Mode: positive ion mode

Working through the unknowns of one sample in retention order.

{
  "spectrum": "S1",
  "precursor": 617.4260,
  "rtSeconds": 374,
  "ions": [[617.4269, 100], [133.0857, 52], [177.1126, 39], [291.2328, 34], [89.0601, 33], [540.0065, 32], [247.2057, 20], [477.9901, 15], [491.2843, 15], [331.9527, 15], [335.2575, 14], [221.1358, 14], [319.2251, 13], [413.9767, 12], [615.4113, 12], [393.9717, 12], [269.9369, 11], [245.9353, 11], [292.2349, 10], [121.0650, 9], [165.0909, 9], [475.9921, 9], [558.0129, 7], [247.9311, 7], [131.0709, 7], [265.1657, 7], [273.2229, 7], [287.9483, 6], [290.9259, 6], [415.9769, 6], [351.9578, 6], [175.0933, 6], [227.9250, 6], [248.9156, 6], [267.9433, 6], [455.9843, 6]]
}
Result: Nonoxynol-9, CCCCCCCCCc1ccc(OCCOCCOCCOCCOCCOCCOCCOCCOCCO)cc1 or a close isomer (C33H60O10, [M+H]+).

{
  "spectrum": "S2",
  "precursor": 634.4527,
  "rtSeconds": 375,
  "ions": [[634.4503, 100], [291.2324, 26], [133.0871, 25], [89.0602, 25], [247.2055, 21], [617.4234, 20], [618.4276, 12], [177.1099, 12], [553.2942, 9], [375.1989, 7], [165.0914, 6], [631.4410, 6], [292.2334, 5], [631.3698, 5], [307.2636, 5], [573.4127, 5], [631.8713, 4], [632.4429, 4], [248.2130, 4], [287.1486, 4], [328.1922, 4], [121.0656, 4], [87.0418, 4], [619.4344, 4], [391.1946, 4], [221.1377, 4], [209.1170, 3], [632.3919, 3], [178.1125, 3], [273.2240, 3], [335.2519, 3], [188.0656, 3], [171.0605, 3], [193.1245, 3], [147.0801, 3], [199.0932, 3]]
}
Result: Ion formula C33H64NO10+; adduct and structure open. This scan alone may not settle the call.

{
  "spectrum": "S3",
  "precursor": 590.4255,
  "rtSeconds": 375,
  "ions": [[590.4268, 100, "C31H60NO9+ (precursor)"], [573.3995, 56, "C31H57O9+ (NH3 lost)"], [89.0602, 17], [133.0859, 17], [291.2346, 15], [247.2057, 14, "C17H27O+"], [574.4028, 13], [177.1115, 11], [165.0899, 7, "C10H13O2+"], [587.4133, 6], [85.1003, 6, "C6H13+"], [447.2578, 6, "C22H39O9+"], [121.0637, 5, "C8H9O+"], [509.2635, 5], [292.2309, 5], [529.3763, 5], [209.1135, 4], [265.1676, 4], [530.3809, 4], [155.0690, 4], [166.0907, 3], [87.0443, 3, "C4H7O2+"], [131.0684, 3], [588.4125, 3], [575.4061, 3], [588.3530, 3], [171.0617, 2], [127.1490, 2, "C9H19+"], [147.0840, 2], [178.1149, 2], [221.1365, 2], [216.0882, 2], [149.0982, 2], [335.2548, 2], [307.2604, 2], [469.2514, 2]]
}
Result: Tentatively CCCCCCCCCc1ccc(OCCOCCOCCOCCOCCOCCOCCOCCO)cc1 or a related isomer (C31H56O9, [M+NH4]+).
Chance of each structure for C31H56O9 [M+NH4]+: 0.19 CCCCCCC(C)(C)c1ccc(OCCOCCOCCOCCOCCOCCOCCOCCO)cc1; 0.18 CCCCCCCCCc1ccc(OCCOCCOCCOCCOCCOCCOCCOCCO)cc1; 0.63 none of these

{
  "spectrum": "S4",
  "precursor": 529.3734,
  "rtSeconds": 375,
  "ions": [[529.3726, 100, "C29H53O8+ (precursor)"], [403.2346, 51], [133.0852, 42], [291.2312, 39, "C19H31O2+"], [89.0588, 39], [247.2051, 31, "C17H27O+"], [177.1115, 30], [209.1176, 19, "C12H17O3+"], [335.2573, 18, "C21H35O3+"], [404.2367, 11], [165.0927, 11], [221.1360, 10], [121.0632, 10], [85.1033, 10], [527.3421, 9], [147.0791, 7], [127.1465, 6], [134.0891, 6], [248.2090, 5], [317.2442, 5], [292.2395, 5], [323.2522, 5], [467.3062, 5], [527.3846, 5], [87.0435, 4, "C4H7O2+"], [149.0944, 4], [265.1625, 4], [253.1443, 4, "C14H21O4+"], [423.3170, 3], [449.3082, 3], [526.3297, 3], [119.0859, 3, "C9H11+"], [227.1253, 3], [279.1492, 3], [441.3227, 3, "C25H45O6+ (C4H8O2 lost)"], [273.2202, 3, "C19H29O+"]]
}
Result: Ion formula C29H53O8+; adduct and structure open. Another ion of the same compound would help confirm this.

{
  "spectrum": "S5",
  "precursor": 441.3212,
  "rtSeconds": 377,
  "ions": [[315.1790, 100, "C16H27O6+"], [441.3185, 75, "C25H45O6+ (precursor)"], [133.0851, 34], [291.2319, 22, "C19H31O2+"], [165.0920, 21], [89.0583, 20], [85.1010, 18, "C6H13+"], [316.1797, 17], [177.1134, 16], [247.2052, 15, "C17H27O+"], [209.1197, 8], [127.1499, 8], [121.0627, 8], [95.0805, 8], [221.1362, 8], [271.1564, 8], [439.3537, 7], [166.0934, 6], [423.3140, 6], [147.0802, 5, "C10H11O+"], [335.2549, 5], [439.3049, 5], [121.1057, 5], [135.0810, 5, "C9H11O+"], [425.3040, 5], [184.0720, 4], [122.0670, 4], [273.2223, 4], [81.0707, 4], [93.0696, 4], [423.3552, 4], [87.0430, 4], [142.0935, 4], [324.2697, 4], [135.1151, 4], [163.1111, 4]]
}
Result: Ion formula probably C25H45O6+. This scan alone may not settle the call.
Chance of each structure for C25H44O6 [M+H]+: 0.25 CCCCCCCCCc1ccc(OCCOCCOCCOCCOCCO)cc1; 0.05 CCCCCCCCCOCCOCCOCCOCCOCCOc1ccccc1; 0.04 CCCCCCCCCc1ccccc1OCCOCCOCCOCCOCCO; 0.66 none of these

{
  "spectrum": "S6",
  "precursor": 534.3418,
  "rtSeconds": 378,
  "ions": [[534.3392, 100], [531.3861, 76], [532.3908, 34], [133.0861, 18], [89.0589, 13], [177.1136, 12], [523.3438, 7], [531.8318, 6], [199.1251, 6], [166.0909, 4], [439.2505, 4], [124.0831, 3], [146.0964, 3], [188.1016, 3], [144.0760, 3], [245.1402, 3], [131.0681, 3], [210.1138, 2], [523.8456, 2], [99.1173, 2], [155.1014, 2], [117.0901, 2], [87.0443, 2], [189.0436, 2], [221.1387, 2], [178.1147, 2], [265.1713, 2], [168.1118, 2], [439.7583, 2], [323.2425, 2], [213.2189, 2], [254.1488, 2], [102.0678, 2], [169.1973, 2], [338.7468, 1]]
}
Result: Small ions: 133.0861 C6H13O3+, 89.0589 C4H9O2+. Commonly read as 133.0861 (polyethylene glycol unit), 89.0589 (polyethylene glycol unit), though other structures fit. No formula scored well. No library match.

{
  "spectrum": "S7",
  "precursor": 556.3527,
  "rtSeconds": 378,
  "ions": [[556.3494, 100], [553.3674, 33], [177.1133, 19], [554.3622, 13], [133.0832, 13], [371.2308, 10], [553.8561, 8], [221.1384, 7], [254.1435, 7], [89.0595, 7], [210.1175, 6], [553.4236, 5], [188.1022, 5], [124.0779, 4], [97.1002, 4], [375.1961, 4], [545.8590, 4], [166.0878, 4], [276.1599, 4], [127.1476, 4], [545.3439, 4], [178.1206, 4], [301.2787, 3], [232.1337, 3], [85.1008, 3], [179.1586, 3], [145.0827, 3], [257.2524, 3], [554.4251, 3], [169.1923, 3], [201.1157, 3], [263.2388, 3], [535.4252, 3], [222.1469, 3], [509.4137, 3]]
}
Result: Small ions: 127.1476 C9H19+, 89.0595 C4H9O2+, 85.1008 C6H13+. Commonly read as 89.0595 (polyethylene glycol unit), though other structures fit. No formula scored well. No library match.

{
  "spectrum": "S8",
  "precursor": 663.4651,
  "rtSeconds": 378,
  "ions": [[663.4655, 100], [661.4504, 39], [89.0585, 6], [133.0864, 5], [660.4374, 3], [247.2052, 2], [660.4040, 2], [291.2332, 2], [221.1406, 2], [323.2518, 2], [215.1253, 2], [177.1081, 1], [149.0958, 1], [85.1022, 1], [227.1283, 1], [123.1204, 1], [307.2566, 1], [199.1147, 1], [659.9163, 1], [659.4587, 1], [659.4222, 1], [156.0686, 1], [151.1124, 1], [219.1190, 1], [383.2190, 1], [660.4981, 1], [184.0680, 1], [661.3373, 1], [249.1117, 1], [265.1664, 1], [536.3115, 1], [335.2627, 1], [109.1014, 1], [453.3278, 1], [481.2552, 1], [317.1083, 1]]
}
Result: Ion formula probably C33H68NaO11+. Another ion of the same compound would help confirm this.

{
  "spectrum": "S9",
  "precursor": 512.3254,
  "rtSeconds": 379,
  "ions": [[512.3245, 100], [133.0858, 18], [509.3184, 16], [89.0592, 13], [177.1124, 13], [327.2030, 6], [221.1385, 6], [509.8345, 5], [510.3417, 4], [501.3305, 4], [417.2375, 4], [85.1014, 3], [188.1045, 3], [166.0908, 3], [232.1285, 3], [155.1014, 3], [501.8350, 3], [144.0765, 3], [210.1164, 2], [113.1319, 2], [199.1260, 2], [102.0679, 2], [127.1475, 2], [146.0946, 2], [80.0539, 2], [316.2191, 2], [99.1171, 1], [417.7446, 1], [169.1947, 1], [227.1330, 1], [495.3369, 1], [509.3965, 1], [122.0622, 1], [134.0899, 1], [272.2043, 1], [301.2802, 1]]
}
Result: Small ions: 169.1947 C12H25+, 144.0765 C5H10N3O2+, 133.0858 C6H13O3+, 127.1475 C9H19+, 113.1319 C8H17+, 99.1171 C7H15+, 89.0592 C4H9O2+, 85.1014 C6H13+. Commonly read as 133.0858 (polyethylene glycol unit), 89.0592 (polyethylene glycol unit), though other structures fit. No formula scored well. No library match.

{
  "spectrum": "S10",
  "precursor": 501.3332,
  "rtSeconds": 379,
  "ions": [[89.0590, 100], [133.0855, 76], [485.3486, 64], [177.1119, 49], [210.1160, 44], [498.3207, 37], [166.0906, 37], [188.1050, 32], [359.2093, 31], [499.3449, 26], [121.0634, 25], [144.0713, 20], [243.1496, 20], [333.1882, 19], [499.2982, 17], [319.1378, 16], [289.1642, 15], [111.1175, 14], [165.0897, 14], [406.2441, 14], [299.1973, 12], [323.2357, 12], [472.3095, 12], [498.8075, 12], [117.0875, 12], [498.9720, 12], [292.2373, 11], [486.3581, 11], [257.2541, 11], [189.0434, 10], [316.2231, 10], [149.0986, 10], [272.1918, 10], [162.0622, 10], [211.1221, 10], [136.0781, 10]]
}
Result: Small ions: 111.1175 C8H15+, 89.0590 C4H9O2+. Commonly read as 89.0590 (polyethylene glycol unit), though other structures fit. No formula scored well. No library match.

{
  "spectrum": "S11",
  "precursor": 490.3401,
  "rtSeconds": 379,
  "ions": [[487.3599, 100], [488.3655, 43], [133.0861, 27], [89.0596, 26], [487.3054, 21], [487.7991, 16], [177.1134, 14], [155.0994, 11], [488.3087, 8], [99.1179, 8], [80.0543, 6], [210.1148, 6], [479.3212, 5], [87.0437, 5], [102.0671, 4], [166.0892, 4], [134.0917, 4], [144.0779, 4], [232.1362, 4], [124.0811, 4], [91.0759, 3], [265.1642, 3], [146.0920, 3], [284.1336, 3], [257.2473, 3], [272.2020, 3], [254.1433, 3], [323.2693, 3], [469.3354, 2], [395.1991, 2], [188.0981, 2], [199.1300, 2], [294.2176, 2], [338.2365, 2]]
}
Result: Small ions: 133.0861 C6H13O3+, 89.0596 C4H9O2+. Commonly read as 133.0861 (polyethylene glycol unit), 89.0596 (polyethylene glycol unit), though other structures fit. No formula scored well. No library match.

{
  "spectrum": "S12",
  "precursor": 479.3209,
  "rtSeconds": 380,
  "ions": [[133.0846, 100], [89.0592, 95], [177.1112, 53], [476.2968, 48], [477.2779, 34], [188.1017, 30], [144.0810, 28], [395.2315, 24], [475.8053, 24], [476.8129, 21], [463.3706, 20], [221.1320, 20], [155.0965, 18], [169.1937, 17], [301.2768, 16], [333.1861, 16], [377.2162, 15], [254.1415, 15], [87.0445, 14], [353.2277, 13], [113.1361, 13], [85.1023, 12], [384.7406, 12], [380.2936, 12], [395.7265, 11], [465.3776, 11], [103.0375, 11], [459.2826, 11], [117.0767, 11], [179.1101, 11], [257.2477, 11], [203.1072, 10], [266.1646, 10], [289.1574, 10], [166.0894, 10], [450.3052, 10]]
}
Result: Ion formula probably C24H47O9+.

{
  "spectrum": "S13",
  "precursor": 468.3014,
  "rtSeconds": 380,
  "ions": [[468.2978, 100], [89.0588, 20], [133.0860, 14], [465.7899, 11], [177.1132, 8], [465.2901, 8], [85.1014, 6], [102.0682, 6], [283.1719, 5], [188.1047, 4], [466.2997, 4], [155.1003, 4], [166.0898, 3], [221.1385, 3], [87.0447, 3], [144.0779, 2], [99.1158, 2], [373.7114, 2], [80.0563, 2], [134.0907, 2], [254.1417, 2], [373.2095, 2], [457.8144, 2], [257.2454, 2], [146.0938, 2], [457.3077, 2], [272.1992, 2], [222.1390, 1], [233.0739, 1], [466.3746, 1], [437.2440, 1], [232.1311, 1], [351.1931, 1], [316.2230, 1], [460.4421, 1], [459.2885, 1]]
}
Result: Small ions: 133.0860 C6H13O3+, 87.0447 C4H7O2+, 85.1014 C6H13+. Commonly read as 133.0860 (polyethylene glycol unit), though other structures fit. No formula scored well. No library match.

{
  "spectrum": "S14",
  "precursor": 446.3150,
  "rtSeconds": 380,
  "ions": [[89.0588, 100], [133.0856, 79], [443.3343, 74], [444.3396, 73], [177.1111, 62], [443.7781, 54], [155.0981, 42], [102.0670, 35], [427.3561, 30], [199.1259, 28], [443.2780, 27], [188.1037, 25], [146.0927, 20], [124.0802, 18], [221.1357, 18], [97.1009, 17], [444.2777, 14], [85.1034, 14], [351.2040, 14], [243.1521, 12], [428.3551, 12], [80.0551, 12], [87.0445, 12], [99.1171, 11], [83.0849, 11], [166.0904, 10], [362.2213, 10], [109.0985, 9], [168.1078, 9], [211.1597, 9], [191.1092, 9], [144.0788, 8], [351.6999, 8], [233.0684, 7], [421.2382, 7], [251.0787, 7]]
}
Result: Small ions: 133.0856 C6H13O3+, 99.1171 C7H15+, 97.1009 C7H13+, 87.0445 C4H7O2+, 83.0849 C6H11+. Commonly read as 133.0856 (polyethylene glycol unit), though other structures fit. No formula scored well. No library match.

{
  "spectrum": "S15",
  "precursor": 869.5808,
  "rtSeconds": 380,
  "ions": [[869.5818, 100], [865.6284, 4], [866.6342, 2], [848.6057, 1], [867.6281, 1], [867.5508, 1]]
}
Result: Ion formula probably C42H86NaO16+. Another ion of the same compound would help confirm this.

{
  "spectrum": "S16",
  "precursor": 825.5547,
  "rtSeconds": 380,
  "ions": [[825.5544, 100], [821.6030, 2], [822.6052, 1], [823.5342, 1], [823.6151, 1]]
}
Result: Ion formula probably C40H82NaO15+. Another ion of the same compound would help confirm this.
